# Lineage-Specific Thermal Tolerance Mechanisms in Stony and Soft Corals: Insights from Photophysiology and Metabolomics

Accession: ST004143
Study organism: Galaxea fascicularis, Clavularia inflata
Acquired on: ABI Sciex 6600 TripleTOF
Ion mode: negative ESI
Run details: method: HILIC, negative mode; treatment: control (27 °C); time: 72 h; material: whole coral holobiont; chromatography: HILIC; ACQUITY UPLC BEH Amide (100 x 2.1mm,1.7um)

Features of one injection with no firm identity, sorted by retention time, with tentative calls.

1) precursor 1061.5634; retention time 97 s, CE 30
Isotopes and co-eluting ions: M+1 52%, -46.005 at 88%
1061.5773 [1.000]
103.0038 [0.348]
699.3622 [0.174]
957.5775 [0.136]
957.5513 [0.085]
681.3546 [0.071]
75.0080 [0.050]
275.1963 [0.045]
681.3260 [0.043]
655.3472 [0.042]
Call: Low-mass fragments fit 103.0038 C3H3O4-, 75.0080 C2H3O3-. Formula: undetermined. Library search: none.

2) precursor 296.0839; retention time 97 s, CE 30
134.0504 [1.000]
126.0605 [0.422]
93.0346 [0.362] [C6H5O-]
75.0031 [0.130]
61.9870 [0.118]
112.0442 [0.080]
Call: Ion formula C11H14N5O3S-; adduct and structure open. A better scan would help confirm this. (p = 0.93) The spectrum may be mixed.

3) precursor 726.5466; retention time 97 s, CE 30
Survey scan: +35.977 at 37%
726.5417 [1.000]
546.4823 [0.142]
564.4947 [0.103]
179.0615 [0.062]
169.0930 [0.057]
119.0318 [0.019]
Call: Mass differences fit C6H10O5 to 564.4947, C6H12O6 to 546.4823. Formula: undetermined. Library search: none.

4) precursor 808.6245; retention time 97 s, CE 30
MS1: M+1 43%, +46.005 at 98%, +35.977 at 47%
808.6256 [1.000] [C47H87NO7P- precursor]
628.5588 [0.070]
646.5793 [0.018] [C41H76NO4-]
726.5251 [0.017]
353.3085 [0.015] [C25H39N-•]
119.0315 [0.008]
59.0135 [0.007] [C2H3O2-]
Call: Tentative composition C47H87NO7P-. This ion alone may not settle the call. (p = 0.65)

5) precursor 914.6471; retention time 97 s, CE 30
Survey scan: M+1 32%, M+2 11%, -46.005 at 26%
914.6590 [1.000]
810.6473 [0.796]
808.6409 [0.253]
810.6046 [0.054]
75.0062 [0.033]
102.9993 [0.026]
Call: Tentative composition C50H93NO11P-. This ion alone may not settle the call.

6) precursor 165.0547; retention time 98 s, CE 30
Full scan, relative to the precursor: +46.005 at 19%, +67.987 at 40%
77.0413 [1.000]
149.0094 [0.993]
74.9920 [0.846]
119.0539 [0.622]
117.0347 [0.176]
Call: Ion formula C9H9O3-; adduct and structure open. A better scan would help confirm this. Some main peaks are unassigned, so the spectrum may be mixed.

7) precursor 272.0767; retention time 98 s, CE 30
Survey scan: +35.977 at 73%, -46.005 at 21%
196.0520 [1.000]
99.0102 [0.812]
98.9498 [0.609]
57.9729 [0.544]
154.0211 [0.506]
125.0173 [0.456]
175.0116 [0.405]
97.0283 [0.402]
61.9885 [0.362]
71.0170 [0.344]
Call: Tentative composition C11H14NO7-. A better scan would help confirm this. Some main peaks are unassigned, so the spectrum may be mixed.

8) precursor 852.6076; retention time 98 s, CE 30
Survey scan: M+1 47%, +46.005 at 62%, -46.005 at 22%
778.5729 [1.000] [C45H81NO7P-]
852.6003 [0.227]
Call: Ion formula C48H87NO9P-; adduct and structure open. A better scan would help confirm this. (p = 0.91)

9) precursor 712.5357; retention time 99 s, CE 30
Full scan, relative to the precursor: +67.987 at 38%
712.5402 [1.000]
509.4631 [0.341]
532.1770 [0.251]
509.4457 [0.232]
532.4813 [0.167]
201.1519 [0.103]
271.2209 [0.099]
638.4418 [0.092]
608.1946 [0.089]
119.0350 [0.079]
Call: Tentative composition C40H74NO9-.

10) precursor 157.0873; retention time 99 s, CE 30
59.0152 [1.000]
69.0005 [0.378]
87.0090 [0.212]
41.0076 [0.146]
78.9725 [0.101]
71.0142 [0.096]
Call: Low-mass fragments fit 87.0090 C3H3O3-, 71.0142 C3H3O2-. Formula: undetermined. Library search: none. The spectrum may be mixed.

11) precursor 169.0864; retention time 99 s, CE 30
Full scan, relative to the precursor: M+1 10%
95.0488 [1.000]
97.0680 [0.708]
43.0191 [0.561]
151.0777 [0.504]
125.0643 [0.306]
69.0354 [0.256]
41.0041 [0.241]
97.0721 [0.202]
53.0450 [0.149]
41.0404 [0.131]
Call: Tentative composition C9H13O3-. A better scan would help confirm this.

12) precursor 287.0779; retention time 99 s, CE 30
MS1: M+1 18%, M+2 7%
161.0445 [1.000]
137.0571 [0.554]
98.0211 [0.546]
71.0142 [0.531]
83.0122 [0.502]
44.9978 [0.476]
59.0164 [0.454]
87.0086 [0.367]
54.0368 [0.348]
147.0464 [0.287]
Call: Ion formula C12H15O8-; adduct and structure open. A better scan would help confirm this.

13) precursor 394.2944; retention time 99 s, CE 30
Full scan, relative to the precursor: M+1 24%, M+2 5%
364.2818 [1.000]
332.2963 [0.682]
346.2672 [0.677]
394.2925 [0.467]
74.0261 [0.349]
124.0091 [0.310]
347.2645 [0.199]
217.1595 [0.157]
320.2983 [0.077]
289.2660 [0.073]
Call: Tentative composition C23H40NO4-. A better scan would help confirm this.

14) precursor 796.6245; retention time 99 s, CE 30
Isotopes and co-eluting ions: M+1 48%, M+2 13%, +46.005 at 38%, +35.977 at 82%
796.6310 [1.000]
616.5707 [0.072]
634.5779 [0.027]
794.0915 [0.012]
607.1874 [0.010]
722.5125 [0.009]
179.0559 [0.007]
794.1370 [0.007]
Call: Tentatively the lipid HexCer 40:3;O3 (C46H85NO9, [M-H]-). What was isolated is the M+2 isotope of that ion. (p = 0.55)

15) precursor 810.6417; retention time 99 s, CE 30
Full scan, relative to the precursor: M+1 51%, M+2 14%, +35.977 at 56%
810.6483 [1.000] [C47H88NO9- precursor]
648.5895 [0.027]
630.5730 [0.024] [C45H74O-•]
630.5969 [0.019] [C45H76N-]
750.5541 [0.012]
796.6387 [0.009]
179.0561 [0.008] [C6H11O6-]
Call: Tentative composition C47H88NO9-. A better scan would help confirm this. (p = 0.72)

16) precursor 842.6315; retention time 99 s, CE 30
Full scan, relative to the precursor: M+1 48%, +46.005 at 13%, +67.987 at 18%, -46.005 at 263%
782.6179 [1.000] [C45H84NO9-]
810.6487 [0.528]
768.5415 [0.216] [C43H76O11-•]
768.5662 [0.091] [C43H78NO10-]
810.6038 [0.077]
792.5717 [0.051]
809.6446 [0.034]
602.5610 [0.029]
Call: Tentative composition C47H88NO11-. A better scan would help confirm this. (p = 0.79)

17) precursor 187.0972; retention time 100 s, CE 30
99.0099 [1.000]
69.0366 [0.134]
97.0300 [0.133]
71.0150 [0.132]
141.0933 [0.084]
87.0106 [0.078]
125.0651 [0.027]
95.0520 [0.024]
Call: Ion formula C9H15O4-; adduct and structure open. This ion alone may not settle the call. The spectrum may be mixed.

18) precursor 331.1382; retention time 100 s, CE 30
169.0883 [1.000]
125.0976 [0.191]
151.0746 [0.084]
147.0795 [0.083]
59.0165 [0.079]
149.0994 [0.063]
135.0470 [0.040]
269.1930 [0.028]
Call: Tentative composition C15H23O8-. A better scan would help confirm this. The spectrum may be mixed.

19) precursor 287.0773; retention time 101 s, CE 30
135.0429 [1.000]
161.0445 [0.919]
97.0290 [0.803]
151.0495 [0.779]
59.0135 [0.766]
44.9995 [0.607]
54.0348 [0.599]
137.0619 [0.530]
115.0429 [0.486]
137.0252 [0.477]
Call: Ion formula C12H15O8-; adduct and structure open. Some main peaks are unassigned, so the spectrum may be mixed.

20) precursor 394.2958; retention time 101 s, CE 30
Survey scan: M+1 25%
364.2845 [1.000] [C22H38NO3-]
346.2773 [0.786]
332.2944 [0.678] [C22H38NO-]
74.0234 [0.425]
289.2514 [0.388]
124.0049 [0.198]
394.2904 [0.185]
320.2941 [0.182] [C21H38NO-]
104.0353 [0.146] [C3H6NO3-]
61.9919 [0.067]
Call: C23H40NO4-; most likely C23H41NO4 as [M-H]-. No structure assigned. A better scan would help confirm this. (p = 0.74)

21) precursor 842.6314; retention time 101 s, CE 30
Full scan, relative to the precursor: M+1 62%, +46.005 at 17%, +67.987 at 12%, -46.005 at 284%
782.6145 [1.000] [C45H84NO9-]
796.6208 [0.044]
746.5002 [0.033]
782.6766 [0.022]
602.5690 [0.021]
Call: Tentative composition C47H88NO11-. (p = 0.72)

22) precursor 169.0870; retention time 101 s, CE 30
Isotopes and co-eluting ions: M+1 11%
95.0493 [1.000] [C6H7O-]
41.0047 [0.504]
97.0636 [0.493]
43.0194 [0.485] [C2H3O-]
55.0206 [0.372]
69.0342 [0.278] [C4H5O-]
59.0114 [0.238]
57.0344 [0.162] [C3H5O-]
97.0772 [0.141]
67.0176 [0.117]
Call: Tentative composition C9H13O3-. A better scan would help confirm this. (p = 0.88)

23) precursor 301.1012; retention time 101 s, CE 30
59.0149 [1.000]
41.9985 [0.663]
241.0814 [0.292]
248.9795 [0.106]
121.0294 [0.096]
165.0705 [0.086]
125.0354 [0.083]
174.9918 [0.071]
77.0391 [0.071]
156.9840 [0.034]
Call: Low-mass fragments fit 125.0354 C5H5N2O2-, 77.0391 C6H5-. Formula: undetermined. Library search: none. The spectrum may be mixed.

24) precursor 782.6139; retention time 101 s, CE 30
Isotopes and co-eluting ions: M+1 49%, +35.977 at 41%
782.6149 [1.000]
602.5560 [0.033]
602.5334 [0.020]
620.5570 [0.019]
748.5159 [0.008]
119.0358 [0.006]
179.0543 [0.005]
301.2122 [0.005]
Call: Ion formula C45H84NO9-; adduct and structure open. A better scan would help confirm this.

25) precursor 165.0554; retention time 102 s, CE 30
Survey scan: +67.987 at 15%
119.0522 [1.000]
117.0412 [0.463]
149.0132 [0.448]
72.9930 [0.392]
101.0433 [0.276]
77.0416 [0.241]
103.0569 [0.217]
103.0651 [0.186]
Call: Ion formula C9H9O3-; adduct and structure open. A better scan would help confirm this. Some main peaks are unassigned, so the spectrum may be mixed.

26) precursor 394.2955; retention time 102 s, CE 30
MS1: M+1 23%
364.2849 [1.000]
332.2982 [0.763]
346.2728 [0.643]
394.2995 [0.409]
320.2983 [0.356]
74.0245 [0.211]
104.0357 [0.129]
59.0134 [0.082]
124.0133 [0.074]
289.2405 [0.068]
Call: Tentative composition C23H40NO4-. A better scan would help confirm this.

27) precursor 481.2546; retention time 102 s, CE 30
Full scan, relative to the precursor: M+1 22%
245.0420 [1.000] [C6H14O8P-]
152.9913 [0.271]
253.2160 [0.218] [C16H29O2-]
283.2635 [0.154] [C18H35O2-]
292.1199 [0.125]
437.3424 [0.115]
171.0082 [0.095]
255.2213 [0.029]
Call: Tentatively the lipid LPG 16:1 (C22H43O9P, [M-H]-). (p = 0.81)

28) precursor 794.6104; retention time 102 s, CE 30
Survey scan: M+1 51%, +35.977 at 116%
794.6125 [1.000] [C46H84NO9- precursor]
614.5487 [0.050]
179.0565 [0.022] [C6H11O6-]
742.5336 [0.021]
331.2661 [0.014]
303.2203 [0.013] [C19H29NO2-•]
119.0345 [0.012] [C4H7O4-]
632.5787 [0.012] [C44H74NO-]
339.2886 [0.011] [C21H39O3-]
89.0230 [0.011]
Call: Likely the lipid HexCer 40:3;O3 (C46H85NO9, [M-H]-). A better scan would help confirm this. (p = 0.86)

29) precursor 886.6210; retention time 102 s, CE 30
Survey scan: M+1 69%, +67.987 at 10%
782.6193 [1.000]
886.6248 [0.467] [C48H89NO11P- precursor]
808.6282 [0.322]
826.6824 [0.251]
103.0029 [0.221] [C3H3O4-]
782.5982 [0.146] [C48H80NO7-]
812.6090 [0.099]
61.9899 [0.055]
808.6595 [0.050]
782.5677 [0.049]
Call: Tentative composition C48H89NO11P-. This ion alone may not settle the call. (p = 0.65)

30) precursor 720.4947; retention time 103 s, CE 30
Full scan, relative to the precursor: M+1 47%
720.5010 [1.000] [C41H71NO7P- precursor]
301.2157 [0.430] [C20H29O2-]
436.2836 [0.071] [C21H43NO6P-]
257.2283 [0.033] [C19H29-]
657.5081 [0.012]
Call: Tentatively the lipid PE O-36:6 (C41H72NO7P, [M-H]-). (p = 0.51)

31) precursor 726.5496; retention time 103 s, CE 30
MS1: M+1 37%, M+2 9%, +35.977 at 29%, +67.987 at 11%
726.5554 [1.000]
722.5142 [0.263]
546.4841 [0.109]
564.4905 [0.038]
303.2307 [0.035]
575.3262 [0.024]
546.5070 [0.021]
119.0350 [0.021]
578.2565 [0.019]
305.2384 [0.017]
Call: Ion formula C41H76NO9-; adduct and structure open.

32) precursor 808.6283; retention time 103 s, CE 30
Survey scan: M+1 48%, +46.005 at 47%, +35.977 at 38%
808.6320 [1.000] [C47H86NO9- precursor]
628.5706 [0.046] [C41H74NO3-]
782.6200 [0.030]
646.5693 [0.018] [C45H74O2-•]
806.0595 [0.009]
89.0246 [0.007] [C3H5O3-]
Call: C47H86NO9-; most likely C47H87NO9 as [M-H]-. No structure assigned. A better scan would help confirm this. (p = 0.92)

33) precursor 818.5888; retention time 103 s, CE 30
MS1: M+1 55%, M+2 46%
818.5944 [1.000] [C45H85ClNO9- precursor]
782.6181 [0.185] [C45H84NO9-]
782.5956 [0.070]
784.5620 [0.042] [C45H81ClO8-•]
808.6187 [0.041]
744.5580 [0.038] [C42H79ClNO7-]
808.6482 [0.027]
744.5848 [0.025]
786.5400 [0.023] [C44H79ClO9-•]
782.6476 [0.021]
Call: Likely the lipid HexCer 39:2;O3 (C45H85NO9, [M+Cl]-). This ion alone may not settle the call. (p = 0.88)

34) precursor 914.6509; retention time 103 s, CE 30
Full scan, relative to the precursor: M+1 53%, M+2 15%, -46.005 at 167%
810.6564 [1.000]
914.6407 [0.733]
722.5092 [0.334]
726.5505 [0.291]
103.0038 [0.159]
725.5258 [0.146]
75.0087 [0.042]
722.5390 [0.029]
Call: Tentative composition C50H93NO11P-. This ion alone may not settle the call.
